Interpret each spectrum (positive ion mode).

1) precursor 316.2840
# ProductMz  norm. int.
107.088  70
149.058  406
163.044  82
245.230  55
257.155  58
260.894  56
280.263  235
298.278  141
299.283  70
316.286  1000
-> Tentative composition C18H38NO3+. tR 359 s.

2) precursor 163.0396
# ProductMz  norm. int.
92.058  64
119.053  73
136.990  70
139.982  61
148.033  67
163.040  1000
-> Tentative composition C9H7O3+. May be an in-source fragment. tR 360 s.

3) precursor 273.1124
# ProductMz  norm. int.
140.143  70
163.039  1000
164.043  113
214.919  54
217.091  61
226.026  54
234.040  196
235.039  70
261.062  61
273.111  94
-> Tentative composition C16H17O4+. Confidence 0.81. tR 360 s.
Fragment ions: 163.039 C9H7O3+; 273.111 C16H17O4+ (precursor)
Candidates for C16H16O4 [M+H]+, with the chance of each: methyl 2,3-dihydroxy-6-(2-phenylethyl)benzoate, COC(=O)c1c(CCc2ccccc2)ccc(O)c1O 5%; Marminal, CC(=CCOc1ccc2ccc(=O)oc2c1)CCC=O 5%; 2-oxo-2H-chromen-7-yl cyclohexanecarboxylate, O=C(Oc1ccc2ccc(=O)oc2c1)C1CCCCC1 4%; not listed 86%

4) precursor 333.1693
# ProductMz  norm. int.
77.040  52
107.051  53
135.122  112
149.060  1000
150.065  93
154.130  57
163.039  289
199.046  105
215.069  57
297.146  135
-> Tentative composition C19H25O5+. Confidence 0.80. tR 363 s.
Fragment ions: 149.060 C9H9O2+; 163.039 C9H7O3+

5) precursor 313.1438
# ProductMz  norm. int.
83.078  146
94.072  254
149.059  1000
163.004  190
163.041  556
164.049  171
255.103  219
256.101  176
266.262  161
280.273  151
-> Tentative composition C19H21O4+. Much of the strong signal is not assigned to this ion. tR 364 s.

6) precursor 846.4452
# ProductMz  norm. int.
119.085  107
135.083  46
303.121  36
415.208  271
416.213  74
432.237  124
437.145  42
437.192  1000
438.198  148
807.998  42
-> Tentative composition C48H64NO12+. Another ion of the same compound would help confirm this. Confidence 0.76. tR 366 s.
Fragment ions: 119.085 C9H11+; 432.237 C24H34NO6+; 437.145 C21H25O10+; 437.192 C33H25O+

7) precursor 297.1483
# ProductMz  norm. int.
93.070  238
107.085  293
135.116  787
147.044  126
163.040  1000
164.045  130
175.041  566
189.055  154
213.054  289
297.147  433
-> Tentative composition C19H21O3+. May be an in-source fragment. Confidence 0.65. tR 367 s.
Fragment ions: 93.070 C7H9+; 107.085 C8H11+; 135.116 C10H15+; 147.044 C9H7O2+; 163.040 C9H7O3+; 189.055 C11H9O3+; 213.054 C13H9O3+; 297.147 C19H21O3+ (precursor)

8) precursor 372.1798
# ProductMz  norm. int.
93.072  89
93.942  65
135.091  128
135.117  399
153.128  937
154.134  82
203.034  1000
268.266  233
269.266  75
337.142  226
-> Likely formula C21H22O5 ([M+NH4]+, ion C21H26NO5+). This scan alone may not settle the call. Confidence 0.76. tR 373 s.
Fragment ions: 135.117 C10H15+; 153.128 C10H17O+; 203.034 C11H7O4+
Candidates for C21H22O5 [M+NH4]+, with the chance of each: Epoxybergamottin, CC(=CCOc1c2ccoc2cc2oc(=O)ccc12)CCC1OC1(C)C 11%; CC(=CCOc1c2occc2cc2ccc(=O)oc12)CC=CC(C)(C)O 11%; Lansiumarin C, C=C(C)C(O)CCC(C)=CCOc1c2occc2cc2ccc(=O)oc12 8%; not listed 70%

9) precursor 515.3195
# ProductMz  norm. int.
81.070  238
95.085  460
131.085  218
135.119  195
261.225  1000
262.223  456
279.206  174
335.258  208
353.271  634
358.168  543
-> Small ions: 131.085 C10H11+, 95.085 C7H11+, 81.070 C6H9+. No confident formula. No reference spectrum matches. tR 375 s.

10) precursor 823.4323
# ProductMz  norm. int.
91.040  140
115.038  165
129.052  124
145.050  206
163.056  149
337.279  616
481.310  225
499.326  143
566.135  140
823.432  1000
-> Neutral losses: C12H20O10 to 499.326. Small ions: 145.050 C6H9O4+. No confident formula. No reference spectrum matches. tR 377 s.

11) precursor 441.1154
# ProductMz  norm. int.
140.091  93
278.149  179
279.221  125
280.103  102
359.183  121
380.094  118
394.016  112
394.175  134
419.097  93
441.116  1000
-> The ion is C21H22NaO9+. Another ion of the same compound would help confirm this. tR 378 s.

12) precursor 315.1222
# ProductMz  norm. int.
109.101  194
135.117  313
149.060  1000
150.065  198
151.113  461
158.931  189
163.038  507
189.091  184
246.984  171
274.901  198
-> Tentative composition C18H19O5+. tR 381 s.

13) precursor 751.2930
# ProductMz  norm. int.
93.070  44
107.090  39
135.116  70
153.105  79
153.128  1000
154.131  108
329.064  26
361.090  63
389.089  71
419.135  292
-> Small ions: 153.128 C10H17O+, 135.116 C10H15+. No confident formula. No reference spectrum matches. tR 389 s.

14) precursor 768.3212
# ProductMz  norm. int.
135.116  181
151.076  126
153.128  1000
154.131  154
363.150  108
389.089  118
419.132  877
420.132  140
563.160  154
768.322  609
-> Small ions: 153.128 C10H17O+, 151.076 C9H11O2+, 135.116 C10H15+. No confident formula. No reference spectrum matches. tR 390 s.

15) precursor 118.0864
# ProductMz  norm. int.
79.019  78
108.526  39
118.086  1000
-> Tentative composition C5H12NO2+. This scan alone may not settle the call. tR 391 s.

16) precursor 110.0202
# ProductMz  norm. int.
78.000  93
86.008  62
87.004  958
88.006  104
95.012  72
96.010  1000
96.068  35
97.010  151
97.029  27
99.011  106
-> Likely magnesium adduct ion: MgC2H4N3O+. This scan alone may not settle the call. Confidence 0.90. tR 397 s.

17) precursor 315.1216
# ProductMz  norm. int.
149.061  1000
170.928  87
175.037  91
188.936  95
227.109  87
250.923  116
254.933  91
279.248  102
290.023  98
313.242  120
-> Tentative composition C18H19O5+. This scan alone may not settle the call. Confidence 0.76. tR 407 s.
Fragment ions: 149.061 C9H9O2+

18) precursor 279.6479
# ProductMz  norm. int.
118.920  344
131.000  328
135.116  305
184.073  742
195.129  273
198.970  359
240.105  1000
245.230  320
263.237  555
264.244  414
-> No confident formula. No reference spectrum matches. tR 410 s.

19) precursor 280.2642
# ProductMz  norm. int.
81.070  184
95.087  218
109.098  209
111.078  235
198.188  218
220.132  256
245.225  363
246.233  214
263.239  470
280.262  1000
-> The ion is C18H34NO+. tR 414 s.

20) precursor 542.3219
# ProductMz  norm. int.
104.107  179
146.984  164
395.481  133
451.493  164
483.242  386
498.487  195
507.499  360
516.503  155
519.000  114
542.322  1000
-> Tentative composition C26H50NNaO7P+. This scan alone may not settle the call. Much of the strong signal is not assigned to this ion. tR 419 s.

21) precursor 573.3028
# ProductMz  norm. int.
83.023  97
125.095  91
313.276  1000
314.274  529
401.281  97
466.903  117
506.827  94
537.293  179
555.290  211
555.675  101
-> A weak lead: LPI 16:0, C25H49O12P, [M+H]+. Confidence 0.58. tR 424 s.
Fragment ions: 125.095 C8H13O+; 313.276 C19H37O3+; 401.281 C22H42O4P+

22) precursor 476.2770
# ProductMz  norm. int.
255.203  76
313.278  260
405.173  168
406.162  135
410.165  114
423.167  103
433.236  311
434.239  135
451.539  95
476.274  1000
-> Tentative composition C21H44NNaO7P+. Another ion of the same compound would help confirm this. tR 432 s.

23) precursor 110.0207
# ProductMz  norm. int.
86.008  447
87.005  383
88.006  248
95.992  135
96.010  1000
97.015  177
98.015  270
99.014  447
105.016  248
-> Likely magnesium adduct ion: MgC2H4N3O+. This scan alone may not settle the call. Confidence 0.90. tR 433 s.

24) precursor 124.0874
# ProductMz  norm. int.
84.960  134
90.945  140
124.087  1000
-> Tentative composition C6H10N3+. This scan alone may not settle the call. tR 435 s.

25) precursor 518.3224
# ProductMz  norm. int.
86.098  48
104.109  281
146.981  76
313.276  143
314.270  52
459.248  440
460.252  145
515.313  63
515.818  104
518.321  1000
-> Likely the lipid LPC 16:0 (C24H50NO7P, [M+Na]+). Confidence 0.75. tR 437 s.
Fragment ions: 146.981 C2H5NaO4P+; 313.276 C22H35N+•; 314.270 C18H36NO3+; 459.248 C21H41NaO7P+; 518.321 C24H50NNaO7P+ (precursor)

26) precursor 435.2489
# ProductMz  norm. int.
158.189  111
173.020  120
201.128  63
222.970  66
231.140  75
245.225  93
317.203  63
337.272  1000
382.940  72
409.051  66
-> A weak lead: LPA 18:2, C21H39O7P, [M+H]+. This scan alone may not settle the call. Confidence 0.62. tR 445 s.
Fragment ions: 201.128 C14H17O+; 337.272 C21H37O3+

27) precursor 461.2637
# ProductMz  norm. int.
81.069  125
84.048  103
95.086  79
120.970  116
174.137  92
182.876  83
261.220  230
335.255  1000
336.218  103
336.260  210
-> Tentative composition C21H43NaO7P+. Confidence 0.58. tR 445 s.
Fragment ions: 81.069 C6H9+; 95.086 C7H11+; 261.220 C16H30NaO+; 335.255 C19H36NaO3+

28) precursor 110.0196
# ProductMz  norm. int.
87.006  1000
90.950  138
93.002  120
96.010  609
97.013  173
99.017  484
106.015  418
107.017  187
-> Likely magnesium adduct ion: MgC2H4N3O+. This scan alone may not settle the call. Confidence 0.90. tR 455 s.

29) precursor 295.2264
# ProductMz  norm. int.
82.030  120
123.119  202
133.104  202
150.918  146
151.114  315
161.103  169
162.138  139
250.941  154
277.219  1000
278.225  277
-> Tentative composition C18H31O3+. tR 456 s.

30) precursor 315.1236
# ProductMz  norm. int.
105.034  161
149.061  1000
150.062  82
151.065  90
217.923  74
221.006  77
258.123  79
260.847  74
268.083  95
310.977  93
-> [M+H]+ of C18H18O5; a weak lead is Diethylene glycol dibenzoate, O=C(OCCOCCOC(=O)c1ccccc1)c1ccccc1 or something close to it. Confidence 0.63. tR 457 s.
Fragment ions: 105.034 C7H5O+; 149.061 C9H9O2+
Candidates for C18H18O5 [M+H]+, with the chance of each: Diethylene glycol dibenzoate, O=C(OCCOCCOC(=O)c1ccccc1)c1ccccc1 43%; not listed 57%

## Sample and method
Source: Citrus sinensis
Mass spectrometer: maXis 4G
Preparation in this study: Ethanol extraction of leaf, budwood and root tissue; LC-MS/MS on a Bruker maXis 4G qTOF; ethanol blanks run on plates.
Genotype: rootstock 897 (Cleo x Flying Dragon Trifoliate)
Health: Sick
Material: Budwood
Extract: ethanol
Setting: orchard grove
Disease rating: 4
Strain: Ruby Red scion
Title: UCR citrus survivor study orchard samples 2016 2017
